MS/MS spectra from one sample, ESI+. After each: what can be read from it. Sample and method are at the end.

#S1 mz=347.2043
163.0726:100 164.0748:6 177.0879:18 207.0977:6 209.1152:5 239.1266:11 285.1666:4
Tentatively COCNc1nc(N(COC)COC)nc(N(COC)COC)n1 (C13H26N6O5, [M+H]+). Class: Triazines. RT = 143 s.
Peaks:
- 163.0726: C6H7N6+
- 207.0977: C7H15N2O5+
- 239.1266: C11H17N3O3+•
- 285.1666: C11H21N6O3+ (loss of C2H6O2)
Chance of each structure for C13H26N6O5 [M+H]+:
- COCNc1nc(N(COC)COC)nc(N(COC)COC)n1 (69%)
- something else (31%)

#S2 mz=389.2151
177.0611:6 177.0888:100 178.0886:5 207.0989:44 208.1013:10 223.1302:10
Ion C15H29N6O6+, likely [M+H]+ of C15H28N6O6; structure open. RT = 174 s.
Peaks:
- 177.0611: C4H9N4O4+
- 177.0888: C7H9N6+
- 207.0989: C8H11N6O+
- 223.1302: C9H15N6O+
Chance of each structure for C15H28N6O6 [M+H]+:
- COCN(COC)c1nc(N(COC)COC)nc(N2COC(C)OC2)n1 (10%)
- COCN(COC)c1nc(N(COC)COC)nc(N(COC)C(C)=O)n1 (in silico) (3%)
- something else (87%)

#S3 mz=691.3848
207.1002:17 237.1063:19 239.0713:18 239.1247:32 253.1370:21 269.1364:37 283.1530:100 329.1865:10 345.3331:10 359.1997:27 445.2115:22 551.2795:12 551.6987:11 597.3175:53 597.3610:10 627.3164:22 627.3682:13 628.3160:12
Best ion formula, uncertain: C42H51N4O5+. This scan alone may not settle the call. RT = 203 s.
Peaks:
- 207.1002: C12H15O3+
- 239.0713: C15H11O3+
- 239.1247: C11H17N3O3+•
- 329.1865: C19H25N2O3+
- 359.1997: C25H27O2+
- 445.2115: C27H29N2O4+
- 551.2795: C36H39O5+
- 597.3610: C40H45N4O+ (loss of C2H6O4)
- 627.3164: C41H43N2O4+ (loss of CH8N2O)
- 627.3682: C41H47N4O2+ (loss of CH2O2 + H2O)
- 628.3160: C40H42N3O4+ (loss of C2H9NO)

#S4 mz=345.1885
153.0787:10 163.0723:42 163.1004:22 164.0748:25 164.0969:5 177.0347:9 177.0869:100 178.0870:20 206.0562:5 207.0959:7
Best ion formula, uncertain: C13H25N6O5+. This ion alone may not settle the call. RT = 145 s.
Peaks:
- 178.0870: C10H12NO2+

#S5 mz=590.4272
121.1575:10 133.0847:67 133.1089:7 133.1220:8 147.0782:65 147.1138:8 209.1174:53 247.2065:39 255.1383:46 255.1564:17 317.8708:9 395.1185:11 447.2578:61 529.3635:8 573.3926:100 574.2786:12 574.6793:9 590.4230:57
Best ion formula, uncertain: C31H60NO9+. This scan alone may not settle the call. RT = 283 s.
Peaks:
- 133.1220: C7H17O2+
- 209.1174: C12H17O3+
- 247.2065: C17H27O+
- 255.1383: C17H19O2+
- 447.2578: C22H39O9+
- 590.4230: C31H60NO9+ precursor

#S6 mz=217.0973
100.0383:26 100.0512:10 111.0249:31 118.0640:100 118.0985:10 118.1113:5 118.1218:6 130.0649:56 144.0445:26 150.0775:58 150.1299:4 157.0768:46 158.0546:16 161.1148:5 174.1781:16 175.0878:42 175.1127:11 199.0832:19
Tentatively N-Acetyl-beta-oxotryptamine, CC(=O)NCC(=O)c1c[nH]c2ccccc12 (C12H12N2O2, [M+H]+). RT = 123 s.
Peaks:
- 100.0383: C4H6NO2+
- 118.0640: C8H8N+ (loss of C4H5NO2)
- 130.0649: C9H8N+ (loss of C3H5NO2)
- 144.0445: C9H6NO+ (loss of C3H7NO)
- 150.0775: C8H10N2O+•
- 157.0768: C10H9N2+ (loss of C2H4O2)
Chance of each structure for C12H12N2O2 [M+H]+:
- N-Acetyl-beta-oxotryptamine, CC(=O)NCC(=O)c1c[nH]c2ccccc12 (56%)
- something else (44%)

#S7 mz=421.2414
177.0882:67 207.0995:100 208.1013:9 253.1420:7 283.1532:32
Likely COCOCN(COC)c1nc(N(COC)COC)nc(N(COC)COC)n1 (C16H32N6O7, [M+H]+). RT = 175 s.
Peaks:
- 177.0882: C7H9N6+
- 207.0995: C8H11N6O+
Chance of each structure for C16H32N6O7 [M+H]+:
- COCOCN(COC)c1nc(N(COC)COC)nc(N(COC)COC)n1 (76%)
- something else (24%)

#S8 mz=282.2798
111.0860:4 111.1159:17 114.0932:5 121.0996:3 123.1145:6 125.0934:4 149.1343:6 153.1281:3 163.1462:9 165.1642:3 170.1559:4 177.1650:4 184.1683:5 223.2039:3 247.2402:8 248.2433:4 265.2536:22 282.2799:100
Ion C18H36NO+, likely [M+H]+ of C18H35NO; structure open. RT = 313 s.
Peaks:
- 111.1159: C8H15+
- 153.1281: C10H17O+
- 165.1642: C12H21+
- 184.1683: C11H22NO+ (loss of C7H14)
- 223.2039: C15H27O+ (loss of C3H9N)
- 247.2402: C18H31+ (loss of H2O + NH3)
- 265.2536: C18H33O+ (loss of NH3)
- 282.2799: C18H36NO+ precursor

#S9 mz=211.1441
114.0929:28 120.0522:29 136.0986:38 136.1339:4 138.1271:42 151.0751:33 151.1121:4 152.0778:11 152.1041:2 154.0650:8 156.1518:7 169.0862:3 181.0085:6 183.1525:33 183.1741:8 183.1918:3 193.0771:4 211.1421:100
Tentatively Cyclo(proline-leucine), CC(C)CC1NC(=O)C2CCCN2C1=O or a related isomer (C11H18N2O2, [M+H]+). RT = 103 s

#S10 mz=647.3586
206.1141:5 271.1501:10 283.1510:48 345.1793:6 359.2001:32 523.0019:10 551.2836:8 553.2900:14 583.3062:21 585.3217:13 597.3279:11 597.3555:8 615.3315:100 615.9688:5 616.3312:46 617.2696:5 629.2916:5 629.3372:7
Best ion formula, uncertain: C40H47N4O4+. RT = 185 s.
Peaks:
- 206.1141: C7H16N3O4+
- 271.1501: C12H21N3O4+•
- 283.1510: C13H21N3O4+•
- 345.1793: C19H25N2O4+
- 359.2001: C25H27O2+
- 551.2836: C37H35N4O+ (loss of C3H12O3)
- 553.2900: C34H39N3O4+•
- 583.3062: C38H39N4O2+ (loss of C2H8O2)
- 585.3217: C38H41N4O2+ (loss of C2H6O2)
- 615.3315: C39H43N4O3+ (loss of CH4O)
Chance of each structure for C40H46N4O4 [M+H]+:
- CCC12C=CCN3CCC4(c5ccccc5NC45OC4(CC)CC67CC(C(=O)OC)=C8Nc9ccccc9C8(CCN6C4C5C1)C7O)C32 (13%)
- CCC12CC34CC(C(=O)OC)=C5Nc6ccccc6C56CCN3C1C1CC3(C(C)O)CCCN5CCC7(c8ccccc8N(C64)C17O2)C53 (in silico) (3%)
- something else (84%)

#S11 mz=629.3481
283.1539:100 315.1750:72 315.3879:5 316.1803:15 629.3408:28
Possibly a dimer of the ion at 315.1750. Formula candidates: C39H49O7+ (score 0.19, explains 72%). RT = 212 s

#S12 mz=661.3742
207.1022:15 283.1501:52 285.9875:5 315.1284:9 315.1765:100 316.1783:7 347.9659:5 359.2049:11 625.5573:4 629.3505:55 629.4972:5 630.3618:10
Best ion formula, uncertain: C40H53O8+. This scan alone may not settle the call. RT = 212 s

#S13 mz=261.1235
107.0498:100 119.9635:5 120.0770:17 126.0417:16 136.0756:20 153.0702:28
[M+H]+ of C14H16N2O3; probably cyclo(tyrosyl-prolyl), O=C1NC(Cc2ccc(O)cc2)C(=O)N2CCCC12 or a near isomer. RT = 91 s.
Peaks:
- 107.0498: C7H7O+
- 126.0417: C5H6N2O2+•
- 136.0756: C8H10NO+
- 153.0702: C12H9+
Chance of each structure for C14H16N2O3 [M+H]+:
- cyclo(tyrosyl-prolyl), O=C1NC(Cc2ccc(O)cc2)C(=O)N2CCCC12 (89%)
- something else (11%)

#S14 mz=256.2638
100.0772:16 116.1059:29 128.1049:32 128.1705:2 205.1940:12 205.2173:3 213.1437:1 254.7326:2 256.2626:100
Ion C16H34NO+, likely [M+H]+ of C16H33NO; structure open. RT = 310 s

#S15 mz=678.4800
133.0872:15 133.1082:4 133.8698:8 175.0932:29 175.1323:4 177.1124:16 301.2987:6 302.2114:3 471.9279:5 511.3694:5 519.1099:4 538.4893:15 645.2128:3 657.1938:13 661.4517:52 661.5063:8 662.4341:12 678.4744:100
Best ion formula, uncertain: C35H68NO11+. This scan alone may not settle the call. RT = 279 s.
Peaks:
- 175.1323: C9H19O3+
- 177.1124: C8H17O4+
- 302.2114: C19H28NO2+
- 661.4517: C35H65O11+ (loss of NH3)
- 678.4744: C35H68NO11+ precursor

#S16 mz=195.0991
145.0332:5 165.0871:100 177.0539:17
Best ion formula, uncertain: C9H16NaO3+. RT = 119 s.
Peaks:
- 165.0871: C8H14NaO2+ (loss of CH2O)

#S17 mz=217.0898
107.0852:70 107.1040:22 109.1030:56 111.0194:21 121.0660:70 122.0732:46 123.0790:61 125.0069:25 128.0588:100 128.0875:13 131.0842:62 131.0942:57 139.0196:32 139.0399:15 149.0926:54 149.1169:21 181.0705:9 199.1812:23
By mass alone: 107.0852 C8H11+. RT = 101 s

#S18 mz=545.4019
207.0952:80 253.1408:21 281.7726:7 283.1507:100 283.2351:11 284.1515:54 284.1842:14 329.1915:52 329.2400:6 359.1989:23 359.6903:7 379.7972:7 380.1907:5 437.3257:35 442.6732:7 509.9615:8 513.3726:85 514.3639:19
Ion C26H53N6O6+, likely [M+H]+ of C26H52N6O6; structure open. RT = 352 s.
Peaks:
- 283.1507: C11H19N6O3+
- 284.1842: C15H26NO4+
- 329.1915: C13H25N6O4+
- 437.3257: C24H43N3O4+•
- 513.3726: C25H49N6O5+ (loss of CH4O)
Chance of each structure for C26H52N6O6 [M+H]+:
- CCCCCCCCCCCCOCN(COC)c1nc(N(COC)COC)nc(N(COC)COC)n1 (in silico) (21%)
- something else (79%)

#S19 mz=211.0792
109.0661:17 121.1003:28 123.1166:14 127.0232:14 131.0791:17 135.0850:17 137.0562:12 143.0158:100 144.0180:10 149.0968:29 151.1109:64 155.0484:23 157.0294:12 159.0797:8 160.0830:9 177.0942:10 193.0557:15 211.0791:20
Best ion formula, uncertain: C11H15O2S+. RT = 186 s.
Peaks:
- 121.1003: C9H13+ (loss of C2H2O2S)
- 123.1166: C9H15+ (loss of C2O2S)
- 143.0158: C6H7O2S+ (loss of C5H8)
- 149.0968: C10H13O+ (loss of CH2OS)
- 151.1109: C10H15O+ (loss of COS)
- 159.0797: C11H11O+ (loss of H4OS)
- 211.0791: C11H15O2S+ precursor
Chance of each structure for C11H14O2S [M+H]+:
- Lopac-T-9567, C=CC(C)=CC1(C)SC(=O)C(C)=C1O (25%)
- something else (75%)

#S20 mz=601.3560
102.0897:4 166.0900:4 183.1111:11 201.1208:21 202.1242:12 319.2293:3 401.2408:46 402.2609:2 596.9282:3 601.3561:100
Likely deferrioxamine E, O=C1CCC(O)=NCCCCCN(O)C(=O)CCC(O)=NCCCCCN(O)C(=O)CCC(O)=NCCCCCN1O (C27H48N6O9, [M+H]+). RT = 116 s.
Peaks:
- 401.2408: C18H33N4O6+
- 601.3561: C27H49N6O9+ precursor
Chance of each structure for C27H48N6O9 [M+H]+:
- deferrioxamine E, O=C1CCC(O)=NCCCCCN(O)C(=O)CCC(O)=NCCCCCN(O)C(=O)CCC(O)=NCCCCCN1O (72%)
- something else (28%)

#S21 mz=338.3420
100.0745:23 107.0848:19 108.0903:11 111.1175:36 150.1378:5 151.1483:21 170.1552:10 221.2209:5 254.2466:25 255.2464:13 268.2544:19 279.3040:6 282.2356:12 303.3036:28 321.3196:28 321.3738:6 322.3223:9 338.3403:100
Tentatively the lipid FA 22:1 amide (C22H43NO, [M+H]+). RT = 370 s.
Peaks:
- 100.0745: C5H10NO+
- 107.0848: C8H11+
- 111.1175: C8H15+
- 151.1483: C11H19+
- 254.2466: C16H32NO+ (loss of C6H12)
- 279.3040: C20H39+ (loss of C2H5NO)
- 303.3036: C22H39+ (loss of H2O + NH3)
- 338.3403: C22H44NO+ precursor

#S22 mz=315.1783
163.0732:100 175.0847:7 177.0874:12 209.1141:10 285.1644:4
Best ion formula, uncertain: C12H23N6O4+. This ion alone may not settle the call. RT = 140 s.
Peaks:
- 163.0732: C6H7N6+
- 177.0874: C6H13N2O4+
- 209.1141: C8H13N6O+
- 285.1644: C11H21N6O3+ (loss of CH2O)

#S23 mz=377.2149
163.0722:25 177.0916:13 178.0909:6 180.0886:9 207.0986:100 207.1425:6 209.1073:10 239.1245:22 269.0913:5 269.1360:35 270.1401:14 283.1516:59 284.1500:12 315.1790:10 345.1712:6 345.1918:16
Likely COCN(CO)c1nc(N(COC)COC)nc(N(COC)COC)n1 (C14H28N6O6, [M+H]+). RT = 146 s.
Peaks:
- 180.0886: C7H10N5O+
- 239.1245: C8H19N2O6+
- 269.1360: C12H19N3O4+•
- 283.1516: C11H19N6O3+ (loss of C3H10O3)
Chance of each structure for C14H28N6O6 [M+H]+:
- COCN(CO)c1nc(N(COC)COC)nc(N(COC)COC)n1 (75%)
- COCN(COC)c1nc(N(COC)COC)nc(N(COC)OC)n1 (5%)
- something else (20%)

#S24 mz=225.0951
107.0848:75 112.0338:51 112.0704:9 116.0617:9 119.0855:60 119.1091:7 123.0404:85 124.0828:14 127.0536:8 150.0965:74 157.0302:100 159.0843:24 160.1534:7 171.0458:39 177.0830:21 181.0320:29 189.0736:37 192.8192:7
Neutral losses: 2 H2O to 189.0736. By mass alone: 119.0855 C9H11+, 107.0848 C8H11+. RT = 199 s

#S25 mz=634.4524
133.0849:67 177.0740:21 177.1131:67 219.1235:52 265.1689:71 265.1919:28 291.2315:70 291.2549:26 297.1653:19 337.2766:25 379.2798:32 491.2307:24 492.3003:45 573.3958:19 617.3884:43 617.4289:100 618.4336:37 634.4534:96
Best ion formula, uncertain: C33H64NO10+. RT = 281 s.
Peaks:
- 133.0849: C6H13O3+
- 177.1131: C8H17O4+
- 219.1235: C10H19O5+
- 291.2315: C19H31O2+
- 291.2549: C19H33NO+•
- 297.1653: C23H21+
- 337.2766: C24H35N+•
- 573.3958: C31H57O9+ (loss of C2H7NO)
- 617.4289: C33H61O10+ (loss of NH3)
- 634.4534: C33H64NO10+ precursor

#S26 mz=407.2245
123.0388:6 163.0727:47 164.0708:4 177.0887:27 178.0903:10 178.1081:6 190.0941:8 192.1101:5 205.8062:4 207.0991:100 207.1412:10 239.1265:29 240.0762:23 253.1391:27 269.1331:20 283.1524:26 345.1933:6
Ion C15H31N6O7+, likely [M+H]+ of C15H30N6O7; structure open. RT = 154 s.
Peaks:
- 123.0388: C2H7N2O4+
- 163.0727: C6H7N6+
- 164.0708: C9H10NO2+
- 177.0887: C7H9N6+
- 190.0941: C5H12N5O3+
- 207.0991: C8H11N6O+
- 253.1391: C9H21N2O6+
- 269.1331: C9H21N2O7+
- 283.1524: C13H21N3O4+•
Chance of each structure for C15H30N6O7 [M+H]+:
- COCOCN(COC)c1nc(N(CO)COC)nc(N(COC)COC)n1 (49%)
- something else (51%)

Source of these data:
Sample origin: Salinispora oceanensis
Instrument: 6520 Quadrupole Time-of-Flight LC/MS
Time: day 12
Setting: isolation site: Fiji
Strain: CNT_403
Medium: A1 medium
Extract: ethyl acetate
Title: Salinispora chemotyping project
